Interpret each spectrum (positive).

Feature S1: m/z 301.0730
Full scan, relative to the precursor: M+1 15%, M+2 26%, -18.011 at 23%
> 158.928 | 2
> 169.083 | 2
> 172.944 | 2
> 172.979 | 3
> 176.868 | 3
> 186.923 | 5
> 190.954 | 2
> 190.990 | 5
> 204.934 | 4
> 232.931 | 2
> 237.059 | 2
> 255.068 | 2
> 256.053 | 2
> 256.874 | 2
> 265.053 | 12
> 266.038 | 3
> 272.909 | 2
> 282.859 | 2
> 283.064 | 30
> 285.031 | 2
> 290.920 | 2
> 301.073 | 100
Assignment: Losses from the precursor: H2O to 283.064, 2 H2O to 265.053. Ranked ion formulas (unconfirmed): C16H14ClN2O2+ 0.32; C14H10FN4O3+ 0.11. RT = 0.5 min Collision energy 32.

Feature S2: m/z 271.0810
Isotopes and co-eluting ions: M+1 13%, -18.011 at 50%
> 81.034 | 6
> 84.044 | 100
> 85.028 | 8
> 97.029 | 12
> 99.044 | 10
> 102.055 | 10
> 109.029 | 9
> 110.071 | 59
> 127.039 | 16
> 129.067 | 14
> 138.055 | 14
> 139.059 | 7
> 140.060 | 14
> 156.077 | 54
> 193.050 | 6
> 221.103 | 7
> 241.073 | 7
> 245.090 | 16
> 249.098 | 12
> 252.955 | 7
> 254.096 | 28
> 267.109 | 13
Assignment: Composition C12H15O7+; not identified further. A better scan would help confirm this. Much of the strong signal is not assigned to this ion. RT = 0.7 min Collision energy 32.

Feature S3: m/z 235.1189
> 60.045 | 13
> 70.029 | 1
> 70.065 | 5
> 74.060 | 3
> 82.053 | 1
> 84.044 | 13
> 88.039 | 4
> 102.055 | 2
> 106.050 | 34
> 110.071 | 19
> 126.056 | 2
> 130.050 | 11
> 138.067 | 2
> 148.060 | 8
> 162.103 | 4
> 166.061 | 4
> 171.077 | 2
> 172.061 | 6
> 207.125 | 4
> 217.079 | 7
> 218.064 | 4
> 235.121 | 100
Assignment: Composition C11H15N4O2+; not identified further. The spectrum may be mixed. RT = 0.7 min Collision energy 32.

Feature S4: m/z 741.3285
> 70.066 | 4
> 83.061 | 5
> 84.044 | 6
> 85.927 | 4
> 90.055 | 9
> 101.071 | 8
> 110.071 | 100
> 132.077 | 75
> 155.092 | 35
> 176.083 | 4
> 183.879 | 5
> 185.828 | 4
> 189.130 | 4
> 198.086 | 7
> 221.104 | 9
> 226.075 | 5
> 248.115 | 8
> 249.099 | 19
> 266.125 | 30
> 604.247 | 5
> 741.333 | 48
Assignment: Fragments with one fitting formula: 155.092 C6H11N4O+, 110.071 C5H8N3+, 101.071 C4H9N2O+, 90.055 C3H8NO2+, 84.044 C4H6NO+. Possible markers: 110.071 (histidine immonium). RT = 0.7 min Collision energy 32.

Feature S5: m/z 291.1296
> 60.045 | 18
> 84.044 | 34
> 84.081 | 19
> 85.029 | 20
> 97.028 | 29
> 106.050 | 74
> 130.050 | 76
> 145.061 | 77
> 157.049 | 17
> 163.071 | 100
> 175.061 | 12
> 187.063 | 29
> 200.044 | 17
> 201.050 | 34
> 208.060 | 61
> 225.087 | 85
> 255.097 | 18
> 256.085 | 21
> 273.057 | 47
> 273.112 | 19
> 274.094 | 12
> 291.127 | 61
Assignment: Fragments with one fitting formula: 145.061 C5H9N2O3+, 130.050 C5H8NO3+, 106.050 C3H8NO3+, 97.028 C5H5O2+, 85.029 C4H5O2+, 84.081 C5H10N+, 84.044 C4H6NO+, 60.045 C2H6NO+. Possible markers: 84.081 (lysine or pipecolate immonium), 84.044 (glutamate or glutamine fragment). RT = 0.7 min Collision energy 32.

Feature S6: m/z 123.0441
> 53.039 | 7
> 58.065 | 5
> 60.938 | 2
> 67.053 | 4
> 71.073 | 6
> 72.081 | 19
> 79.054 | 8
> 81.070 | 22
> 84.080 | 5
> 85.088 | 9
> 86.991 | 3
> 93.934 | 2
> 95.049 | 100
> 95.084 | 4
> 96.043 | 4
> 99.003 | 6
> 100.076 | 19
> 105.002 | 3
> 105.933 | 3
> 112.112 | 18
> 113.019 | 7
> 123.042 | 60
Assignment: Losses from the precursor: CO to 95.049. Fragments with one fitting formula: 95.049 C6H7O+, 79.054 C6H7+, 72.081 C4H10N+, 58.065 C3H8N+, 53.039 C4H5+. The spectrum may be mixed. RT = 0.5 min Collision energy 32.

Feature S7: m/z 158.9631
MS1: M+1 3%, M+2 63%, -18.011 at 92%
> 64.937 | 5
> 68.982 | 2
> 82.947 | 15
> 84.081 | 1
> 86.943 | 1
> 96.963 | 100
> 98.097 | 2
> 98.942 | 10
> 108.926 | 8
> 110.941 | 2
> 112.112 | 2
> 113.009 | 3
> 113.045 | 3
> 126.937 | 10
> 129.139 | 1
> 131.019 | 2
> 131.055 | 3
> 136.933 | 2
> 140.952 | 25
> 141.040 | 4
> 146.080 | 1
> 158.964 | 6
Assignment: Likely inorganic or metal-containing ion. Estimated probability 0.80. RT = 0.5 min Collision energy 32.

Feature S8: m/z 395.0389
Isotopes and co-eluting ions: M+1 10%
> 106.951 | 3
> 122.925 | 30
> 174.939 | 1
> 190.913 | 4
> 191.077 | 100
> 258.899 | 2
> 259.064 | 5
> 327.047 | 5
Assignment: Ranked ion formulas (unconfirmed): C12H15N2O11S+ 0.20. RT = 0.6 min Collision energy 32.

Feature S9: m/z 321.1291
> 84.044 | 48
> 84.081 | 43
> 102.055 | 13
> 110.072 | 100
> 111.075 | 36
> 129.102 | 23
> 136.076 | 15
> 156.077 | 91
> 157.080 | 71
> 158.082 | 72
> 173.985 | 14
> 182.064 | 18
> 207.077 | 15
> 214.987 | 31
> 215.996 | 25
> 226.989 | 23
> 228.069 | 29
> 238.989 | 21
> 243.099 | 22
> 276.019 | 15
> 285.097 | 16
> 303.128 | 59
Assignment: Fragments with one fitting formula: 158.082 C7H12NO3+, 156.077 C6H10N3O2+, 129.102 C6H13N2O+, 110.072 C5H8N3+, 102.055 C4H8NO2+, 84.081 C5H10N+, 84.044 C4H6NO+. Possible markers: 110.072 (histidine immonium), 84.081 (lysine or pipecolate immonium), 84.044 (glutamate or glutamine fragment). RT = 0.8 min Collision energy 32.

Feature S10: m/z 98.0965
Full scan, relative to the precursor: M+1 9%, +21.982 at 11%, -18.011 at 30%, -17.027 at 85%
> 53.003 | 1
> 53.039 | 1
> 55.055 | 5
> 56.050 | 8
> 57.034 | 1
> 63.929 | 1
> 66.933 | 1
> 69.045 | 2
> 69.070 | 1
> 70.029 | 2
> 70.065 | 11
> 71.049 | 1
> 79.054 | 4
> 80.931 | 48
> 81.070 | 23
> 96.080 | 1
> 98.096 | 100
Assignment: Composition C6H12N+; not identified further. RT = 0.5 min Collision energy 32.

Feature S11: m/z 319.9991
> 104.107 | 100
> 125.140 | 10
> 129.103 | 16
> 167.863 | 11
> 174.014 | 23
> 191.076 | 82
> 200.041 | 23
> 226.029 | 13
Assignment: Fragments with one fitting formula: 104.107 C5H14NO+. Possible markers: 104.107 (choline). The spectrum may be mixed. RT = 0.6 min Collision energy 32.

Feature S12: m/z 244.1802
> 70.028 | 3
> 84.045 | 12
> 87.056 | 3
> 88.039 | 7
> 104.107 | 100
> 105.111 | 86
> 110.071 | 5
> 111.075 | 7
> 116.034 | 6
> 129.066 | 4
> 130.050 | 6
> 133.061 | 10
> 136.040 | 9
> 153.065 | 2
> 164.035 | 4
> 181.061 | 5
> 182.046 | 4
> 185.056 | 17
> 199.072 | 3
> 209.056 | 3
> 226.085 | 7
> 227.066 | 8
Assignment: Fragments with one fitting formula: 110.071 C5H8N3+. The spectrum may be mixed. RT = 0.6 min Collision energy 32.

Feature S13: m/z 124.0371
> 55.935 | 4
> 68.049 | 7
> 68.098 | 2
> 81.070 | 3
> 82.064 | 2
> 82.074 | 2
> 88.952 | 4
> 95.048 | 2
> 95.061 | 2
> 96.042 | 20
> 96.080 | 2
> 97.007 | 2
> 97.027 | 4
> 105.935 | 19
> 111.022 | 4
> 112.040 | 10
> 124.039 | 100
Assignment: Losses from the precursor: CO to 96.042. Fragments with one fitting formula: 68.049 C4H6N+. The spectrum may be mixed. RT = 0.4 min Collision energy 32.

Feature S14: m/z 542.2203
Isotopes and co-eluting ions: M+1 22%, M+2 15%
> 84.044 | 18 C4H6NO+
> 102.055 | 15 C4H8NO2+
> 110.071 | 63 C5H8N3+
> 129.066 | 26 C5H9N2O2+
> 147.077 | 5 C5H11N2O3+
> 156.077 | 100 C6H10N3O2+
> 176.081 | 3
> 195.077 | 3
> 212.104 | 5 C9H14N3O3+
> 221.103 | 11 C10H13N4O2+
> 223.073 | 3
> 240.098 | 16 C10H14N3O4+
> 241.083 | 5
> 249.098 | 16 C11H13N4O3+
> 258.109 | 6 C10H16N3O5+
> 267.108 | 24
> 285.120 | 18 C11H17N4O5+
> 387.155 | 3
> 396.151 | 4 C16H22N5O7+
> 507.183 | 3
> 524.210 | 31 C21H30N7O9+ loss of H2O
> 542.221 | 39 precursor
Assignment: Ion formula probably C21H32N7O10+. Estimated probability 0.83. RT = 0.7 min Collision energy 32.
Ranked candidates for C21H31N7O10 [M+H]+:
- NC(=O)CCC(N)C(=O)NC(CCC(=O)O)C(=O)NC(CCC(=O)O)C(=O)NC(Cc1cnc[nH]1)C(=O)O (in silico) 0.05
- NC(=O)CCC(NC(=O)C(N)CCC(=O)O)C(=O)NC(CCC(=O)O)C(=O)NC(Cc1cnc[nH]1)C(=O)O (in silico) 0.05
- not listed 0.90

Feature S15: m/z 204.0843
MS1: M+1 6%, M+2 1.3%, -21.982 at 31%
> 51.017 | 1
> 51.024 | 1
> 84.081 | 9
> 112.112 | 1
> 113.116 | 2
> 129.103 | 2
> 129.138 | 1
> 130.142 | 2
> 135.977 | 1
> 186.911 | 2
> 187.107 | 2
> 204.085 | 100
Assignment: Not annotated. RT = 0.6 min Collision energy 32.

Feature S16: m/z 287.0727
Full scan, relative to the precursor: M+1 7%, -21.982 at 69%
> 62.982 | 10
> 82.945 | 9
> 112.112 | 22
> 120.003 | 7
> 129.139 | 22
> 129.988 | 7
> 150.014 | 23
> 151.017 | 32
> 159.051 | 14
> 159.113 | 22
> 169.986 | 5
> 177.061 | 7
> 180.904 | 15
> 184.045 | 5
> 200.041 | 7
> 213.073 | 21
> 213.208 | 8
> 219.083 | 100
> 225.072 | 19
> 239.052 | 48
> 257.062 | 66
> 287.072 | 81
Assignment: Losses from the precursor: CH2O to 257.062, C2H2O3 to 213.073. RT = 0.6 min Collision energy 32.

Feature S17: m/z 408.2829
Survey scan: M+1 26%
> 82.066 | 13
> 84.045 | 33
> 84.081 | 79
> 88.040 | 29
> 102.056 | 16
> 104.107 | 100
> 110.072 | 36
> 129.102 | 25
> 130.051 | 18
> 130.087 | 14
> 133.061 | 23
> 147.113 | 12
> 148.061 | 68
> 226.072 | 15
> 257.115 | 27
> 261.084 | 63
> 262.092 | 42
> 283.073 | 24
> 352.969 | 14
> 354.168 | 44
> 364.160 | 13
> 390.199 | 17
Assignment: Fragments with one fitting formula: 148.061 C5H10NO4+, 147.113 C6H15N2O2+, 130.087 C6H12NO2+, 129.102 C6H13N2O+, 104.107 C5H14NO+, 88.040 C3H6NO2+, 84.081 C5H10N+, 84.045 C4H6NO+. Possible markers: 104.107 (choline), 84.081 (lysine or pipecolate immonium), 84.045 (glutamate or glutamine fragment). RT = 0.6 min Collision energy 32.

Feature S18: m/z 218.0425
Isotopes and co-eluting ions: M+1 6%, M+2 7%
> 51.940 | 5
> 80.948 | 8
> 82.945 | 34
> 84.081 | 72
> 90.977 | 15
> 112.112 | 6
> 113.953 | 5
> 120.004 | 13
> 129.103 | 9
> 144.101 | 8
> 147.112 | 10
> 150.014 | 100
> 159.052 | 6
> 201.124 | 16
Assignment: Composition C9H9NNaO4+; not identified further. This ion alone may not settle the call. Much of the strong signal is not assigned to this ion. RT = 0.6 min Collision energy 32.

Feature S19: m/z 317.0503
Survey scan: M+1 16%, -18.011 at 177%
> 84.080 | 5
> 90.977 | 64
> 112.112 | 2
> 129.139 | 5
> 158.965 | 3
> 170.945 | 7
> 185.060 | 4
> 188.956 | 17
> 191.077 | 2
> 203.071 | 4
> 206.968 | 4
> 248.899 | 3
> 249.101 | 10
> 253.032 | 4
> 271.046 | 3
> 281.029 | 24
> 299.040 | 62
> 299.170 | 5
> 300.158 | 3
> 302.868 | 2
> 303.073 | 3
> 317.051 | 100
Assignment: Losses from the precursor: H2O to 299.040, 2 H2O to 281.029. Fragments with one fitting formula: 84.080 C5H10N+. RT = 0.5 min Collision energy 32.

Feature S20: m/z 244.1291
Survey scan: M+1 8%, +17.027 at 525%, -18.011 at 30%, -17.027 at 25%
> 84.081 | 26 C5H10N+
> 86.993 | 4
> 88.039 | 7 C3H6NO2+
> 110.072 | 25 C5H8N3+
> 111.075 | 26
> 114.988 | 4
> 129.102 | 100 C6H13N2O+
> 130.087 | 2
> 132.998 | 2
> 157.102 | 3
> 181.915 | 4
> 182.912 | 3
> 184.109 | 9 C8H14N3O2+ loss of C2H4O2
> 198.125 | 5 C9H16N3O2+ loss of CH2O2
> 199.925 | 11
> 200.923 | 10
> 209.092 | 24 C10H13N2O3+ loss of H2O + NH3
> 217.937 | 4
> 218.934 | 3
> 226.119 | 32 C10H16N3O3+ loss of H2O
> 227.103 | 4 C10H15N2O4+ loss of NH3
> 244.127 | 29 precursor
Assignment: Tentatively Alpha-Aspartyl-lysine, NCCCCC(NC(=O)C(N)CC(=O)O)C(=O)O or a related isomer (C10H19N3O5, [M+H-H2O]+). Class: Carboxylic acids and derivatives. Estimated probability 0.52. RT = 0.5 min Collision energy 32.
Ranked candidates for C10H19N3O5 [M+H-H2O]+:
- Alpha-Aspartyl-lysine, NCCCCC(NC(=O)C(N)CC(=O)O)C(=O)O 0.52
- not listed 0.48

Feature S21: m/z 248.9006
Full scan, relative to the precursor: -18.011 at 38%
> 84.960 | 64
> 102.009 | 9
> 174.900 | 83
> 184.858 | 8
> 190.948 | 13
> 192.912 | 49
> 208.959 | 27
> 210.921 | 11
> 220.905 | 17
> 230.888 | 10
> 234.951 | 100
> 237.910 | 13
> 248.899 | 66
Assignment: Likely inorganic or metal-containing ion. Estimated probability 0.80. RT = 0.4 min Collision energy 32.

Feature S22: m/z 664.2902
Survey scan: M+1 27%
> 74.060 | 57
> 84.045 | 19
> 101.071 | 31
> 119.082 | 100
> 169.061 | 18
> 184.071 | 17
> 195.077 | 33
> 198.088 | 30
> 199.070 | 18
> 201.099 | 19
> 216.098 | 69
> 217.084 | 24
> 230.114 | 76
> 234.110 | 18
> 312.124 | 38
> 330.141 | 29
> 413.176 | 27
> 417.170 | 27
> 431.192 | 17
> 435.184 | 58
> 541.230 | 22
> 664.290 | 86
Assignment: Fragments with one fitting formula: 169.061 C7H9N2O3+, 119.082 C4H11N2O2+, 101.071 C4H9N2O+, 84.045 C4H6NO+, 74.060 C3H8NO+. Possible markers: 84.045 (glutamate or glutamine fragment). RT = 0.8 min Collision energy 32.

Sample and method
Source: Homo sapiens
Mass spectrometer: Thermo Q Exactive HF-X Orbitrap
Sample metadata: material: seminal plasma; birth outcome: Not-live birth; clinical group: normal semen quality; chromatography: Reversed phase; Acquity UPLC HSS T3 C18 (100 x 2.1mm, 1.8um); seminal quality: NSQ
Project: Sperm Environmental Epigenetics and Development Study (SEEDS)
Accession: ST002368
